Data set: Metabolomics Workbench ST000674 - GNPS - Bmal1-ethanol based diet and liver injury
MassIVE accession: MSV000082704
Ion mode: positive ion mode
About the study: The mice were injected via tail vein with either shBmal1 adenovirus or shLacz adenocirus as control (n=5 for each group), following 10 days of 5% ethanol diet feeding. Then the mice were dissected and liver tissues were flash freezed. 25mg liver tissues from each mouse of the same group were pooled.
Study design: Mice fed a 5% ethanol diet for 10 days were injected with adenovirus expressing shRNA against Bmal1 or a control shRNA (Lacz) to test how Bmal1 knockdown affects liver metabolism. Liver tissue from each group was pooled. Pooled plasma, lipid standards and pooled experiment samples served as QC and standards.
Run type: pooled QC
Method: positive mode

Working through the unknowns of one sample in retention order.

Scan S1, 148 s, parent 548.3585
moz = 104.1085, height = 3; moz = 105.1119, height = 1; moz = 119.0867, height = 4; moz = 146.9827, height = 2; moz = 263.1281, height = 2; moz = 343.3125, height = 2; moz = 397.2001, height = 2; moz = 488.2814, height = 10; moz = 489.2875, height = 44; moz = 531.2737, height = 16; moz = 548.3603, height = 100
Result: Ion formula C26H54NNaO7P+; adduct and structure open. The selected precursor is its M+2 isotope peak.

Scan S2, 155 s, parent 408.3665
moz = 89.0607, height = 15; moz = 133.0859, height = 17; moz = 151.0956, height = 4; moz = 177.1131, height = 6; moz = 195.1228, height = 100, id = C8H19O5+; moz = 391.3421, height = 63, id = C22H47O5+ (NH3 lost); moz = 408.3684, height = 52, id = C22H50NO5+ (precursor)
Result: Tentatively 2-[2-[2-(2-tetradecoxyethoxy)ethoxy]ethoxy]ethanol, CCCCCCCCCCCCCCOCCOCCOCCOCCO or a related isomer (C22H46O5, [M+NH4]+). Likely class: Organooxygen compounds.
Possible structures for C22H46O5 [M+NH4]+ (probability): 51% 2-[2-[2-(2-tetradecoxyethoxy)ethoxy]ethoxy]ethanol, CCCCCCCCCCCCCCOCCOCCOCCOCCO; 49% none of these

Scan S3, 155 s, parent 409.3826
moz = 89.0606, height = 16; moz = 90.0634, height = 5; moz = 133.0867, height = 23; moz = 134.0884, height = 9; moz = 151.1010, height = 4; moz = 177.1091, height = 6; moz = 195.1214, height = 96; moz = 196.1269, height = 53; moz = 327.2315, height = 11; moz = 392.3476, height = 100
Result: Small ions: 133.0867 C6H13O3+, 89.0606 C4H9O2+. Possible markers: 133.0867 (polyethylene glycol unit), 89.0606 (polyethylene glycol unit).

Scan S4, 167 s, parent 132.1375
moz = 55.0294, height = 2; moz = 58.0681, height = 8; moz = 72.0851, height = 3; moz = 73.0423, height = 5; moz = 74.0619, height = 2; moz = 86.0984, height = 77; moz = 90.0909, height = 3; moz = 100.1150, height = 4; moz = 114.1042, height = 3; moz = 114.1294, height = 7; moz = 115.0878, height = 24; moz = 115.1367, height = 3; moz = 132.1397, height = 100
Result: Ion formula probably C7H18NO+. This spectrum alone may not be enough to confirm it. Some main peaks are unassigned, so the spectrum may be mixed.

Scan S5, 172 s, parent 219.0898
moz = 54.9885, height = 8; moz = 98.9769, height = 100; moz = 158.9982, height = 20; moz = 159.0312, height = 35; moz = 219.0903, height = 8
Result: Likely metal adduct ion.

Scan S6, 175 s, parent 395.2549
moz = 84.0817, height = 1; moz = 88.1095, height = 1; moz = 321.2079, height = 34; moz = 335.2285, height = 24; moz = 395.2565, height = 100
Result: Ion formula C21H40KO4+; adduct and structure open. Another ion of the same compound would help confirm this.

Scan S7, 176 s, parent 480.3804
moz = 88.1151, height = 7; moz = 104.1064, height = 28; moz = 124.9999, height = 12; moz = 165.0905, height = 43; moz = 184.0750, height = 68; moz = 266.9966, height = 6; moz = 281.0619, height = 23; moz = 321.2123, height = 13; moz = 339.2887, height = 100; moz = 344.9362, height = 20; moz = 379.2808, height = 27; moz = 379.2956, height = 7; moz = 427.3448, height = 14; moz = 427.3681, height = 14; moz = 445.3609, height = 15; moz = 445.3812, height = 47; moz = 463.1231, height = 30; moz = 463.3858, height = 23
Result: Ion formula probably C25H55NO5P+.

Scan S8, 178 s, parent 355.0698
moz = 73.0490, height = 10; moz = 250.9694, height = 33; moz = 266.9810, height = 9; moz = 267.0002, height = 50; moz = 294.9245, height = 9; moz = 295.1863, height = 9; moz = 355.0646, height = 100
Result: Likely siloxane background ion.
